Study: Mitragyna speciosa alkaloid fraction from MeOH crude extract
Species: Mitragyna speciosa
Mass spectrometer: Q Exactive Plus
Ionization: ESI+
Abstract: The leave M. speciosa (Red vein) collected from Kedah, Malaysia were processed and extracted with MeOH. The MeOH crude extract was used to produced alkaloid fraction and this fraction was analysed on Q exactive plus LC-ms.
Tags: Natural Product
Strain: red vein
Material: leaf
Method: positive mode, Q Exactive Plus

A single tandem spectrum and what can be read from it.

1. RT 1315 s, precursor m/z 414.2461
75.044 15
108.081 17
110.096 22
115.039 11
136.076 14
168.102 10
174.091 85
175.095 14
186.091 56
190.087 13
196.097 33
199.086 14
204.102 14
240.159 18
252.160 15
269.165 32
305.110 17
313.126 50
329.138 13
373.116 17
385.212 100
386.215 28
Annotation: Likely formula C24H32N2O4 ([M+H]+, ion C24H33N2O4+). The selected precursor is its M+1 isotope peak. (p = 0.78)
